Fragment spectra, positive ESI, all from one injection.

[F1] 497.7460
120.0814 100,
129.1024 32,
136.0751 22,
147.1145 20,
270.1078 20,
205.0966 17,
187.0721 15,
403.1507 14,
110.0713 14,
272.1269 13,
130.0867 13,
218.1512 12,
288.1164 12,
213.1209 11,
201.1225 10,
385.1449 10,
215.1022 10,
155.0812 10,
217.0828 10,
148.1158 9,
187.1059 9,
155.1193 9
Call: No formula scored well. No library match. It comes off at 2.7 min.

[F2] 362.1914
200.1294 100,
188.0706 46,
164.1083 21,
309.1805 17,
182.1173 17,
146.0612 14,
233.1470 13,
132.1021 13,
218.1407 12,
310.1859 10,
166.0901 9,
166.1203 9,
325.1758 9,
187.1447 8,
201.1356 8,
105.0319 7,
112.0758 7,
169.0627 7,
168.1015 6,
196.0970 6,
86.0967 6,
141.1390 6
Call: Mass differences fit C5H7NO3 to 233.1470. By mass alone: 141.1390 C8H17N2+, 86.0967 C5H12N+. No formula scored well. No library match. It comes off at 0.9 min.

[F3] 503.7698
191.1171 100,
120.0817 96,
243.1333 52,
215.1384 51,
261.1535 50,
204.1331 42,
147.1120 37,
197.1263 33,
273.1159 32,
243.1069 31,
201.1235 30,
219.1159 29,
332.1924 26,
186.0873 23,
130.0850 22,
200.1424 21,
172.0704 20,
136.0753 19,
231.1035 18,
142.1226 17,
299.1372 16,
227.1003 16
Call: By mass alone: 147.1120 C6H15N2O2+, 120.0817 C8H10N+. No formula scored well. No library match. It comes off at 2.8 min.

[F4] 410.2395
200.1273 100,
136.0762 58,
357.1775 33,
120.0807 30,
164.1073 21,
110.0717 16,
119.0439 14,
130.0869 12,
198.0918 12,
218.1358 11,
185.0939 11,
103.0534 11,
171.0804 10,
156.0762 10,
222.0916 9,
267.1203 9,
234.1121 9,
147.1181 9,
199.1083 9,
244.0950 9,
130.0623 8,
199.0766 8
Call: By mass alone: 147.1181 C11H15+. No formula scored well. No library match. It comes off at 2.7 min.

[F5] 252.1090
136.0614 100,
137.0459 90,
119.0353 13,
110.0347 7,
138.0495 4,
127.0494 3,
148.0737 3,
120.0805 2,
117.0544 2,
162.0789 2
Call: [M+H]+ of C10H13N5O3; best candidate, uncertain: Deoxyadenosine, Nc1ncnc2c1ncn2C1CC(O)C(CO)O1. (p = 0.58). It comes off at 0.4 min.
Peaks:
- m/z 110.0347 C4H4N3O+ (loss of C6H10N2O2)
- m/z 119.0353 C5H3N4+ (loss of C5H11NO3)
- m/z 136.0614 C5H6N5+ (loss of C5H8O3)
- m/z 137.0459 C5H5N4O+ (loss of C5H9NO2)
Candidates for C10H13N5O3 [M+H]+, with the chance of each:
- Deoxyadenosine, Nc1ncnc2c1ncn2C1CC(O)C(CO)O1 58%
- 5'-deoxyadenosine, CC1OC(n2cnc3c(N)ncnc32)C(O)C1O 4%
- cordycepin, Nc1ncnc2c1ncn2C1OC(CO)CC1O 4%
- not listed 34%

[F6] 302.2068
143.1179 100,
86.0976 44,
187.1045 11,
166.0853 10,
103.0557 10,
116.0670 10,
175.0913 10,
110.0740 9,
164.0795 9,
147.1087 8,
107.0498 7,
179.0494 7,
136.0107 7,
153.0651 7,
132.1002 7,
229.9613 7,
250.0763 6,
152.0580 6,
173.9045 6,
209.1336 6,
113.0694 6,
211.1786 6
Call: Ion C14H28N3O4+, likely [M+H]+ of C14H27N3O4; structure open. A better scan would help confirm this. (p = 0.73). It comes off at 2.9 min.
Peaks:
- m/z 86.0976 C5H12N+
- m/z 103.0557 C8H7+ (loss of C6H21N3O4)
- m/z 107.0498 C7H7O+ (loss of C7H21N3O3)
- m/z 143.1179 C7H15N2O+ (loss of C7H13NO3)
- m/z 153.0651 C7H9N2O2+ (loss of C7H19NO2)
Candidates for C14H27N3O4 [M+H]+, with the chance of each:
- Gly-Ile-Ile, CCC(C)C(NC(=O)C(NC(=O)CN)C(C)CC)C(=O)O 15%
- Val-Ala-Ile, CCC(C)C(NC(=O)C(C)NC(=O)C(N)C(C)C)C(=O)O 9%
- Gly-Leu-Ile, CCC(C)C(NC(=O)C(CC(C)C)NC(=O)CN)C(=O)O 8%
- Gly-Ile-Leu, CCC(C)C(NC(=O)CN)C(=O)NC(CC(C)C)C(=O)O 5%
- Ala-Val-Ile, CCC(C)C(NC(=O)C(NC(=O)C(C)N)C(C)C)C(=O)O 4%
- not listed 59%

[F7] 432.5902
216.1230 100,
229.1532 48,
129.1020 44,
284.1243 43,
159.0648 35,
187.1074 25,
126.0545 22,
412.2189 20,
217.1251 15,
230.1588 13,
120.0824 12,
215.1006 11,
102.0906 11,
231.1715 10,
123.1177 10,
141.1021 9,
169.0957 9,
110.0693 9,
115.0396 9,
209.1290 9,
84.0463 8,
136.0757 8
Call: By mass alone: 84.0463 C4H6NO+. No formula scored well. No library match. It comes off at 3.4 min.

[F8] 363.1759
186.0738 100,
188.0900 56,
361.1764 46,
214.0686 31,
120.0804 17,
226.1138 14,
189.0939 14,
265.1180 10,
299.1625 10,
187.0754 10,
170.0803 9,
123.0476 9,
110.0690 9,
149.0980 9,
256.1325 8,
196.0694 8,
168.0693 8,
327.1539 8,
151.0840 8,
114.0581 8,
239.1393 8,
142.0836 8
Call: No formula scored well. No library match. It comes off at 2.3 min.

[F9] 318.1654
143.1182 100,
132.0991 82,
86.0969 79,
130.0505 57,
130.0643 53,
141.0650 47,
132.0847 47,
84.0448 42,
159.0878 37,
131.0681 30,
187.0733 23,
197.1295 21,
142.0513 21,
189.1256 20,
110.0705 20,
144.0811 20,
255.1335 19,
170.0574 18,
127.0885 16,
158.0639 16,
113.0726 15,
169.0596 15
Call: Tentative composition C13H24N3O6+. (p = 0.54). It comes off at 0.7 min.
Peaks:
- m/z 84.0448 C4H6NO+
- m/z 86.0969 C5H12N+
- m/z 110.0705 C5H8N3+
- m/z 113.0726 C5H9N2O+
- m/z 127.0885 C6H11N2O+ (loss of C7H13NO5)
- m/z 130.0505 C5H8NO3+ (loss of C8H16N2O3)
- m/z 130.0643 C9H8N+ (loss of C4H16N2O6)
- m/z 141.0650 C6H9N2O2+ (loss of C7H15NO4)
- m/z 142.0513 C6H8NO3+ (loss of C7H16N2O3)
- m/z 143.1182 C7H15N2O+ (loss of C6H9NO5)
- m/z 144.0811 C10H10N+ (loss of C3H14N2O6)
- m/z 170.0574 C6H8N3O3+ (loss of C7H16O3)
- m/z 187.0733 C7H11N2O4+ (loss of C6H13NO2)
- m/z 189.1256 C8H17N2O3+ (loss of C5H7NO3)
- m/z 197.1295 C10H17N2O2+ (loss of C3H7NO4)
- m/z 255.1335 C12H19N2O4+ (loss of CH5NO2)
Candidates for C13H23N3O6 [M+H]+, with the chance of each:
- Glu-Gly-Leu, CC(C)CC(NC(=O)CNC(=O)C(N)CCC(=O)O)C(=O)O 7%
- CC(C)CC(NC(=O)CNC(=O)CCC(N)C(=O)O)C(=O)O (in silico) 5%
- Gly-Glu-Leu, CC(C)CC(NC(=O)C(CCC(=O)O)NC(=O)CN)C(=O)O 3%
- not listed 85%

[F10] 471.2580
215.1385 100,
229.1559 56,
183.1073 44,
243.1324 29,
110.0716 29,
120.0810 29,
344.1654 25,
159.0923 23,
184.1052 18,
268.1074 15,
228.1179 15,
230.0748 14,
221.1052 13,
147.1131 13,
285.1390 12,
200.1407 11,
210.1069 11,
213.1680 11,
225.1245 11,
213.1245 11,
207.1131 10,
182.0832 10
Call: Tentative composition C20H35N6O7+. This spectrum alone may not be enough to confirm it. (p = 0.63). It comes off at 3.5 min.
Peaks:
- m/z 110.0716 C5H8N3+
- m/z 120.0810 C8H10N+
- m/z 147.1131 C6H15N2O2+
- m/z 159.0923 C10H11N2+
- m/z 182.0832 C9H12NO3+
- m/z 200.1407 C9H18N3O2+
- m/z 207.1131 C11H15N2O2+
- m/z 213.1245 C10H17N2O3+
- m/z 225.1245 C11H17N2O3+
- m/z 229.1559 C11H21N2O3+
- m/z 243.1324 C6H19N4O6+
- m/z 268.1074 C10H14N5O4+
- m/z 344.1654 C18H22N3O4+ (loss of C2H13N3O3)
Candidates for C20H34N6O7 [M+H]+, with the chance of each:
- CC(C)CC(NC(=O)C(CCC(N)=O)NC(=O)C1CCCN1C(=O)C(N)CC(N)=O)C(=O)O (in silico) 6%
- CCC(C)C(NC(=O)C(CCC(N)=O)NC(=O)C1CCCN1C(=O)C(N)CC(N)=O)C(=O)O (in silico) 4%
- not listed 90%

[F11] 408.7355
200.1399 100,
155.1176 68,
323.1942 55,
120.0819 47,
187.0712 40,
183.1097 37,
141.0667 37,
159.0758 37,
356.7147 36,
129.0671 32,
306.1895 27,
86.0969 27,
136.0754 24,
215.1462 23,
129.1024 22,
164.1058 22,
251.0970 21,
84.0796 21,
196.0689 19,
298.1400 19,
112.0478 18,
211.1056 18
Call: By mass alone: 120.0819 C8H10N+, 86.0969 C5H12N+, 84.0796 C5H10N+. No formula scored well. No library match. It comes off at 2.6 min.

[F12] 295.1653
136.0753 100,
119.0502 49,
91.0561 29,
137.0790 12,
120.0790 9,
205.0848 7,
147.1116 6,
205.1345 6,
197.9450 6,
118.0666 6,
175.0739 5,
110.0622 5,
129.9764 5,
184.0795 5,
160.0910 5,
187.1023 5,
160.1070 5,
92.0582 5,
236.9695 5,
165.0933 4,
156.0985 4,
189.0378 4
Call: [M+H]+ of C15H22N2O4; probably H-Tyr-Leu-OH, CC(C)CC(NC(=O)C(N)Cc1ccc(O)cc1)C(=O)O or a near isomer. Class: Carboxylic acids and derivatives. (p = 0.88). It comes off at 1.8 min.
Peaks:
- m/z 91.0561 C7H7+
- m/z 110.0622 C6H8NO+ (loss of C9H15NO3)
- m/z 118.0666 C8H8N+ (loss of C7H15NO4)
- m/z 119.0502 C8H7O+ (loss of C7H16N2O3)
- m/z 136.0753 C8H10NO+ (loss of C7H13NO3)
- m/z 165.0933 C10H13O2+ (loss of C5H10N2O2)
- m/z 175.0739 C6H11N2O4+ (loss of C9H12)
- m/z 205.1345 C12H17N2O+ (loss of C3H6O3)
Candidates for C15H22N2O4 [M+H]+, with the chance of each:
- H-Tyr-Leu-OH, CC(C)CC(NC(=O)C(N)Cc1ccc(O)cc1)C(=O)O 37%
- H-Tyr-Ile-OH, CCC(C)C(NC(=O)C(N)Cc1ccc(O)cc1)C(=O)O 9%
- not listed 54%

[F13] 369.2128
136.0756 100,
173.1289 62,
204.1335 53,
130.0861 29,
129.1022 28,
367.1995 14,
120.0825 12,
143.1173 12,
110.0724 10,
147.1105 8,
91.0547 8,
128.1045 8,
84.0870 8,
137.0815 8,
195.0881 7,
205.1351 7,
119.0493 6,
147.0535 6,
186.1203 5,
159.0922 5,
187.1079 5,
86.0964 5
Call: Tentative composition C17H29N4O5+. (p = 0.69). It comes off at 2.9 min.
Peaks:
- m/z 86.0964 C5H12N+
- m/z 91.0547 C7H7+
- m/z 110.0724 C5H8N3+
- m/z 119.0493 C8H7O+
- m/z 120.0825 C8H10N+
- m/z 129.1022 C6H13N2O+
- m/z 130.0861 C6H12NO2+
- m/z 136.0756 C8H10NO+
- m/z 143.1173 C7H15N2O+
- m/z 159.0922 C10H11N2+
- m/z 173.1289 C8H17N2O2+ (loss of C9H12N2O3)
- m/z 187.1079 C8H15N2O3+ (loss of C9H14N2O2)
- m/z 195.0881 C8H11N4O2+ (loss of C9H18O3)
- m/z 204.1335 C8H18N3O3+ (loss of C9H11NO2)

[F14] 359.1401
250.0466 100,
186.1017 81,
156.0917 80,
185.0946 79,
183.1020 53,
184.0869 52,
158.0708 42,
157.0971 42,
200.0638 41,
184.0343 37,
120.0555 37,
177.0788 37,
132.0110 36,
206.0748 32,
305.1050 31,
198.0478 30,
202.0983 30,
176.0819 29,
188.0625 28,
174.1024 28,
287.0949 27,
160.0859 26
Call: Formula candidates: C12H24N4NaO5S+ (score 0.27, explains 100%). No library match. It comes off at 3.7 min.

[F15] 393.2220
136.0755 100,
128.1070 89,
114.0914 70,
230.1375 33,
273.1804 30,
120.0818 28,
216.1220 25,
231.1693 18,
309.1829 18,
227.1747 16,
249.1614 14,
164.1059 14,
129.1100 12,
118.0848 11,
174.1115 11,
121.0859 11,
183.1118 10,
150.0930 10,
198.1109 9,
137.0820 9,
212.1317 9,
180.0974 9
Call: Ion C17H33N2O8+, likely [M+H]+ of C17H32N2O8; structure open. A better scan would help confirm this. (p = 0.74). It comes off at 3.0 min.
Peaks:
- m/z 114.0914 C6H12NO+
- m/z 120.0818 C8H10N+
- m/z 128.1070 C7H14NO+
- m/z 136.0755 C8H10NO+
- m/z 137.0820 C5H13O4+
- m/z 150.0930 C9H12NO+
- m/z 216.1220 C10H18NO4+ (loss of C7H15NO4)
- m/z 227.1747 C12H23N2O2+ (loss of C5H10O6)
- m/z 231.1693 C11H23N2O3+ (loss of C6H10O5)
- m/z 249.1614 C14H21N2O2+ (loss of C3H12O6)
- m/z 273.1804 C13H25N2O4+ (loss of C4H8O4)
- m/z 309.1829 C16H25N2O4+ (loss of CH8O4)

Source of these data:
Species: Mus musculus
Mass spectrometer: impact
Run details: material: caecum tissue; extract: methanol-water (1:1); method: C18 RP-UHPLC, Bruker Maxis Impact, positive ESI; health: healthy
Data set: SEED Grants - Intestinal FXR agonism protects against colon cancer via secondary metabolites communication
Tags: SEED Grants, Mouse, GNPS, Metabolomics
